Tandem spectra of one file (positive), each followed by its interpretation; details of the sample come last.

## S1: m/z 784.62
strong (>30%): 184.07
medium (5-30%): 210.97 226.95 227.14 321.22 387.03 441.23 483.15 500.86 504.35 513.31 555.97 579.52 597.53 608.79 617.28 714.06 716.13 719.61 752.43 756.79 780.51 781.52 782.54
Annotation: Ion formula probably C45H87NO7P+. Eluted at 450 s.

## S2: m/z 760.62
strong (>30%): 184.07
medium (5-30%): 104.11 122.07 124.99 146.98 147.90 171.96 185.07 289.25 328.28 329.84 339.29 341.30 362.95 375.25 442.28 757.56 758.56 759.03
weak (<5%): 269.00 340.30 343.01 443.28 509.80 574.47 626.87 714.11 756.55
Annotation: Probably PC O-35:1, C43H86NO7P, as [M+H]+. Eluted at 522 s.

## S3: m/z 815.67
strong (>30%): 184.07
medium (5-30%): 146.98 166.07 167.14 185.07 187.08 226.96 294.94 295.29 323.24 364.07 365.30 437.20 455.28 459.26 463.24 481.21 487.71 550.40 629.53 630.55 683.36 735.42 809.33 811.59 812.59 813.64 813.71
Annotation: Tentatively the lipid PC O-38:3 (C46H88NO7P, [M+NH4]+). Eluted at 540 s.

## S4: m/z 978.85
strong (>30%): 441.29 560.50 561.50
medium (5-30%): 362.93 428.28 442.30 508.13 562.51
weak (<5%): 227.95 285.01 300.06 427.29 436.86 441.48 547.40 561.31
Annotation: Ion formula probably C63H112NO6+. Eluted at 646 s.

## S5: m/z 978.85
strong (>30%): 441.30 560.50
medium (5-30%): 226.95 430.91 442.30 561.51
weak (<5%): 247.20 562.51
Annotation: Ion formula probably C63H112NO6+. Eluted at 647 s.

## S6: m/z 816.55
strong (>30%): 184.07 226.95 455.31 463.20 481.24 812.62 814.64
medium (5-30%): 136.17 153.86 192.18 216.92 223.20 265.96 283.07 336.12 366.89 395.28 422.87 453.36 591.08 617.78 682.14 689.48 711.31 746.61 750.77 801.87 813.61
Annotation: Ion formula probably C47H79NO8P+. Eluted at 670 s.

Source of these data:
Source given for the study: Homo sapiens
Mass spectrometer: maXis
Preparation in this study: Samples extracted with ethyl acetate or methanol; analysed by LC-MS/MS on a maXis qTOF instrument.
Run details: extract: methanol; clinical group: cystic fibrosis
Study: Lung cysticFibrosis tandemMS
